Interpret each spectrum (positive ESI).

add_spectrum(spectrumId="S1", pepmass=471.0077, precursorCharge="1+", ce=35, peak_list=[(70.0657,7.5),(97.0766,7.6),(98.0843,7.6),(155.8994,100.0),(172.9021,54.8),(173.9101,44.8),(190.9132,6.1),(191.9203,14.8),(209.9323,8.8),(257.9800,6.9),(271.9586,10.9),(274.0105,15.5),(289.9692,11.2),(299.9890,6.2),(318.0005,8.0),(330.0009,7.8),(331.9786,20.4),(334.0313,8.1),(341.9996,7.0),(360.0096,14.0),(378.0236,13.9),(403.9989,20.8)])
Fragments with one fitting formula: 97.0766 C5H9N2+, 70.0657 C4H8N+. Eluted at 571 s.

add_spectrum(spectrumId="S2", pepmass=104.1071, precursorCharge="1+", ce=35, peak_list=[(58.0657,1.0,"C3H8N+ (loss of C2H6O)"),(60.0814,8.7,"C3H10N+ (loss of C2H4O)"),(104.1071,100.0,"precursor")])
Tentative composition C5H14NO+. Estimated probability 0.70. Eluted at 574 s.

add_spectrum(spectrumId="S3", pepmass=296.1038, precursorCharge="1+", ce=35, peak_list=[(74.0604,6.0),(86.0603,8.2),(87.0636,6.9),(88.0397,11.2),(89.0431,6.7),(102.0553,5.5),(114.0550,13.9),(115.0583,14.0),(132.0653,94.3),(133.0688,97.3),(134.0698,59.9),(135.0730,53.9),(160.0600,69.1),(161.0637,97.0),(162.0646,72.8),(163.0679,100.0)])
Fragments with one fitting formula: 132.0653 C5H10NO3+, 114.0550 C5H8NO2+, 102.0553 C4H8NO2+, 88.0397 C3H6NO2+, 86.0603 C4H8NO+, 74.0604 C3H8NO+. Eluted at 574 s.

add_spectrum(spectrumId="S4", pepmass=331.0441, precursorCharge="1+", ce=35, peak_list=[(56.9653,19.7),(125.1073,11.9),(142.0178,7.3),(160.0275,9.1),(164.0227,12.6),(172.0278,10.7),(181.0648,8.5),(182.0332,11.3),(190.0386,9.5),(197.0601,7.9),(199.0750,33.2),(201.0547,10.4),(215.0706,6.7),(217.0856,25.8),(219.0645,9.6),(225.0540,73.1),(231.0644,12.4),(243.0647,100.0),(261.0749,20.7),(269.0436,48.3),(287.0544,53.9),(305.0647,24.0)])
Neutral losses: CO2 to 287.0544. Fragments with one fitting formula: 125.1073 C7H13N2+. Eluted at 580 s.

add_spectrum(spectrumId="S5", pepmass=212.0944, precursorCharge="1+", ce=35, peak_list=[(58.0659,0.7,"C3H8N+"),(72.0813,2.1,"C4H10N+"),(90.0916,7.2,"C4H12NO+"),(123.0110,4.9,"C3H7O3S+ (loss of C4H11NO)"),(168.0684,3.0,"C5H14NO3S+ (loss of C2H4O)"),(212.0945,100.0,"precursor")])
Ion formula C7H18NO4S+; adduct and structure open. Likely class: Organic sulfonic acids and derivatives. Estimated probability 1.00. Eluted at 586 s.
Chance of each structure for C7H17NO4S [M+H]+: C[N+](C)(CCO)CCCS(=O)(=O)[O-] 0.30; other 0.70

add_spectrum(spectrumId="S6", pepmass=203.1495, precursorCharge="1+", ce=35, peak_list=[(70.0656,38.3,"C4H8N+"),(71.0609,10.1,"C3H7N2+"),(72.0812,3.4,"C4H10N+"),(88.0872,37.5,"C3H10N3+"),(115.0865,10.9,"C5H11N2O+ (loss of C3H8N2O)"),(116.0706,66.9,"C5H10NO2+ (loss of C3H9N3)"),(133.0967,8.7,"C5H13N2O2+ (loss of C3H6N2)"),(158.0923,9.0,"C6H12N3O2+ (loss of C2H7N)"),(158.1284,38.4,"C7H16N3O+ (loss of CH3NO)"),(172.1075,16.3,"C7H14N3O2+ (loss of CH5N)"),(203.1498,100.0,"precursor")])
[M+H]+ of C8H18N4O2; best candidate, uncertain: Symmetric dimethylarginine, CN=C(NC)NCCCC(N)C(=O)O. Likely class: Carboxylic acids and derivatives. Estimated probability 0.53. Eluted at 589 s.
Chance of each structure for C8H18N4O2 [M+H]+: Symmetric dimethylarginine, CN=C(NC)NCCCC(N)C(=O)O 0.53; N,N-dimethylarginine, [H]N=C(NCCCC(N)C(=O)O)N(C)C 0.12; other 0.35

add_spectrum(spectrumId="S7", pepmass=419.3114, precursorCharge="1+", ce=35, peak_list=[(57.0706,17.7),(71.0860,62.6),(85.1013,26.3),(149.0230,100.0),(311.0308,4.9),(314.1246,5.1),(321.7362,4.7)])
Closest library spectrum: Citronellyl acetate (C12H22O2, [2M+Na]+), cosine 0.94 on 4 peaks; too weak to name it. Candidate ion formulas, none certain: C26H43O4+ 0.47; C24H44NaO4+ 0.13. Fragments with one fitting formula: 85.1013 C6H13+, 71.0860 C5H11+, 57.0706 C4H9+. Eluted at 590 s.

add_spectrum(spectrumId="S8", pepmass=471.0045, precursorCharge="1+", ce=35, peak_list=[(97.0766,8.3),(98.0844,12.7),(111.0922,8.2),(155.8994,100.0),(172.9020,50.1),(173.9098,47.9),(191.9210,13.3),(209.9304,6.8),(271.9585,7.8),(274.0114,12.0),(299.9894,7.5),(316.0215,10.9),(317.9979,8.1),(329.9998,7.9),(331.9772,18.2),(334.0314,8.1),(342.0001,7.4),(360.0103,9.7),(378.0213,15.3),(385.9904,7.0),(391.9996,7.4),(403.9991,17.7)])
Fragments with one fitting formula: 111.0922 C6H11N2+, 97.0766 C5H9N2+. Eluted at 593 s.

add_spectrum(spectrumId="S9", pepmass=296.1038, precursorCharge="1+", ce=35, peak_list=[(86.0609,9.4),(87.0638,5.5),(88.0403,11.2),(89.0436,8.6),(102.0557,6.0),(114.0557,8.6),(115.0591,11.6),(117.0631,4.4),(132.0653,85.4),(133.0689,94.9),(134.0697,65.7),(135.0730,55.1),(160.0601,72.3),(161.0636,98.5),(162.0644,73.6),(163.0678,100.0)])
Fragments with one fitting formula: 132.0653 C5H10NO3+, 114.0557 C5H8NO2+, 102.0557 C4H8NO2+, 88.0403 C3H6NO2+, 86.0609 C4H8NO+. Eluted at 596 s.

add_spectrum(spectrumId="S10", pepmass=118.0862, precursorCharge="1+", ce=35, peak_list=[(55.7437,17.2),(66.3595,16.1),(72.7211,17.8),(74.0605,100.0,"C3H8NO+ (loss of C2H4O)")])
Ion formula C5H12NO2+; adduct and structure open. A better scan would help confirm this. Estimated probability 0.96. Eluted at 599 s.

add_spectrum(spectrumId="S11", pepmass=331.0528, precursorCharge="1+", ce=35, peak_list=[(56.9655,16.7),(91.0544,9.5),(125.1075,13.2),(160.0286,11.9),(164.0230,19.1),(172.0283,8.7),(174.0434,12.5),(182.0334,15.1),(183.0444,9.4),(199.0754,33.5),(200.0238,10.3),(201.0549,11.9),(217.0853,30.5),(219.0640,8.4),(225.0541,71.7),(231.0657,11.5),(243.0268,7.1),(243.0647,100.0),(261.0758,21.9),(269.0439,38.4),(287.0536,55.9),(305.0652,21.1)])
Ion formula C10H16KN2O8+; adduct and structure open. Another ion of the same compound would help confirm this. Eluted at 602 s.

add_spectrum(spectrumId="S12", pepmass=212.0944, precursorCharge="1+", ce=35, peak_list=[(58.0659,0.7,"C3H8N+"),(72.0812,2.7,"C4H10N+"),(90.0916,7.9,"C4H12NO+"),(123.0110,5.9,"C3H7O3S+ (loss of C4H11NO)"),(168.0685,3.5,"C5H14NO3S+ (loss of C2H4O)"),(212.0945,100.0,"precursor")])
Ion formula C7H18NO4S+; adduct and structure open. Likely class: Organic sulfonic acids and derivatives. Estimated probability 1.00. Eluted at 609 s.
Chance of each structure for C7H17NO4S [M+H]+: C[N+](C)(CCO)CCCS(=O)(=O)[O-] 0.30; other 0.70

add_spectrum(spectrumId="S13", pepmass=104.0707, precursorCharge="1+", ce=35, peak_list=[(57.0341,15.8,"C3H5O+ (loss of CH5NO)"),(58.0656,19.7,"C3H8N+ (loss of CH2O2)"),(59.9794,6.9),(60.0814,100.0,"C3H10N+ (loss of CO2)"),(86.0553,13.2),(86.0603,90.1,"C4H8NO+ (loss of H2O)"),(104.0707,73.7,"precursor")])
[M+H]+ of C4H9NO2, probably 3-aminoisobutanoic acid, CC(CN)C(=O)O. Likely class: Carboxylic acids and derivatives. Estimated probability 0.73. Eluted at 612 s.
Chance of each structure for C4H9NO2 [M+H]+: 3-aminoisobutanoic acid, CC(CN)C(=O)O 0.73; other 0.27

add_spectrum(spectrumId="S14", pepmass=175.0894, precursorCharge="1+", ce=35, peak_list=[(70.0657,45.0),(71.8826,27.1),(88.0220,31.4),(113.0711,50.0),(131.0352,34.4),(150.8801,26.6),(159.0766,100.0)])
Ion formula C7H15N2OS+; adduct and structure open. A better scan would help confirm this. Much of the strong signal is not assigned to this ion. Eluted at 612 s.

add_spectrum(spectrumId="S15", pepmass=203.1496, precursorCharge="1+", ce=35, peak_list=[(70.0656,29.1,"C4H8N+"),(71.0609,9.0,"C3H7N2+"),(72.0812,3.0,"C4H10N+"),(88.0873,32.1,"C3H10N3+"),(113.0708,2.6,"C5H9N2O+ (loss of C3H10N2O)"),(115.0864,9.4,"C5H11N2O+ (loss of C3H8N2O)"),(116.0707,61.2,"C5H10NO2+ (loss of C3H9N3)"),(133.0969,4.2,"C5H13N2O2+ (loss of C3H6N2)"),(158.0927,11.9,"C6H12N3O2+ (loss of C2H7N)"),(158.1283,41.5,"C7H16N3O+ (loss of CH3NO)"),(172.1074,9.0,"C7H14N3O2+ (loss of CH5N)"),(203.1497,100.0,"precursor")])
[M+H]+ of C8H18N4O2; best candidate, uncertain: Symmetric dimethylarginine, CN=C(NC)NCCCC(N)C(=O)O. Likely class: Carboxylic acids and derivatives. Estimated probability 0.53. Eluted at 615 s.
Chance of each structure for C8H18N4O2 [M+H]+: Symmetric dimethylarginine, CN=C(NC)NCCCC(N)C(=O)O 0.53; N,N-dimethylarginine, [H]N=C(NCCCC(N)C(=O)O)N(C)C 0.12; other 0.35

add_spectrum(spectrumId="S16", pepmass=282.2786, precursorCharge="1+", ce=35, peak_list=[(54.9272,17.9),(57.0706,34.4,"C4H9+"),(69.0705,87.0,"C5H9+"),(81.0705,32.3,"C6H9+"),(83.0860,100.0,"C6H11+"),(86.0606,29.4,"C4H8NO+"),(93.0701,27.3,"C7H9+"),(95.0860,39.2,"C7H11+"),(97.0650,29.5,"C6H9O+"),(97.1017,98.6,"C7H13+"),(100.0762,31.4,"C5H10NO+"),(107.0857,31.8,"C8H11+"),(109.1012,39.1,"C8H13+"),(111.1171,22.9,"C8H15+"),(121.1005,49.4,"C9H13+"),(125.0956,26.3,"C8H13O+"),(135.1165,27.1,"C10H15+"),(142.0323,23.4),(155.1154,22.2),(219.9352,30.3),(238.9712,24.4),(247.2434,25.3)])
C18H36NO+; most likely C18H35NO as [M+H]+. No structure assigned. Likely class: Fatty Acyls. Estimated probability 0.72. Eluted at 618 s.

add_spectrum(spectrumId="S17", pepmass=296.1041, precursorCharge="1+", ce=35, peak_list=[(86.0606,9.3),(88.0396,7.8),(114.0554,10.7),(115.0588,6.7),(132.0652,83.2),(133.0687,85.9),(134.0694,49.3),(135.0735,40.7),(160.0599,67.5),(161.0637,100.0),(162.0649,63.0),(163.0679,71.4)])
Fragments with one fitting formula: 132.0652 C5H10NO3+, 114.0554 C5H8NO2+, 88.0396 C3H6NO2+, 86.0606 C4H8NO+. Eluted at 619 s.

add_spectrum(spectrumId="S18", pepmass=194.0840, precursorCharge="1+", ce=35, peak_list=[(55.0244,2.7),(59.0500,4.7,"C3H7O+"),(62.9606,2.8),(72.0813,54.9,"C4H10N+"),(87.0445,7.9,"C4H7O2+"),(95.0132,4.8,"C5H3O2+ (loss of C2H13NOS)"),(123.0110,34.3,"C3H7O3S+ (loss of C4H9N)"),(135.0442,11.6),(141.0202,6.8),(147.0810,10.1),(170.9124,4.0),(176.9614,7.2),(194.0842,100.0,"precursor")])
Tentative composition C7H16NO3S+. Estimated probability 0.77. Eluted at 622 s.

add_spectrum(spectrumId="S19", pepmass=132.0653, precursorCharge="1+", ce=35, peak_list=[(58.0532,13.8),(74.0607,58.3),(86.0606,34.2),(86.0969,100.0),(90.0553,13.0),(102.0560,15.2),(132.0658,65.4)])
Ion formula C5H10NO3+; adduct and structure open. A better scan would help confirm this. Eluted at 628 s.

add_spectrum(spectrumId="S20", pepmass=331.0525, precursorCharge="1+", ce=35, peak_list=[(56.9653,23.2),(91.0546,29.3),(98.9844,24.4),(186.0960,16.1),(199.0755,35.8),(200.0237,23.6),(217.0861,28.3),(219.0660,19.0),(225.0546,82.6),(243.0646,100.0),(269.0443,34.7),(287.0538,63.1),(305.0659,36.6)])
Ion formula C10H16KN2O8+; adduct and structure open. Another ion of the same compound would help confirm this. Eluted at 628 s.

add_spectrum(spectrumId="S21", pepmass=212.0944, precursorCharge="1+", ce=35, peak_list=[(58.0659,0.6,"C3H8N+"),(72.0813,2.0,"C4H10N+"),(90.0916,7.4,"C4H12NO+"),(123.0110,6.3,"C3H7O3S+ (loss of C4H11NO)"),(168.0684,3.6,"C5H14NO3S+ (loss of C2H4O)"),(212.0945,100.0,"precursor")])
Ion formula C7H18NO4S+; adduct and structure open. Likely class: Organic sulfonic acids and derivatives. Estimated probability 1.00. Eluted at 631 s.
Chance of each structure for C7H17NO4S [M+H]+: C[N+](C)(CCO)CCCS(=O)(=O)[O-] 0.30; other 0.70

add_spectrum(spectrumId="S22", pepmass=156.0763, precursorCharge="1+", ce=35, peak_list=[(72.9944,6.3),(95.0609,14.9,"C5H7N2+ (loss of CH3NO2)"),(110.0714,100.0,"C5H8N3+ (loss of CH2O2)"),(119.1145,5.9),(156.0773,27.9,"precursor")])
C6H10N3O2+; most likely C6H9N3O2 as [M+H]+. No structure assigned. Estimated probability 0.77. Eluted at 634 s.
Chance of each structure for C6H9N3O2 [M+H]+: histidine, NC(Cc1c[nH]cn1)C(=O)O 0.38; 3-Imidazolyl-alanine, NC(Cc1ncc[nH]1)C(=O)O 0.07; Cc1ncc(N)n1CC(=O)O (in silico) 0.05; other 0.50

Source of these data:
Organism or sample type: Mus musculus
Instrument: Thermo Q Exactive Orbitrap
Sample: time: embryonic day 15; treatment: 13C-glucose infusion of dam for 3 hours; material: maternal serum; health: diabetic pregnancy (hyperglycemic); genotype: Akita diabetic dam; chromatography: HILIC; SeQuant ZIC-HILIC (150 x 2.1mm,5um)
Title: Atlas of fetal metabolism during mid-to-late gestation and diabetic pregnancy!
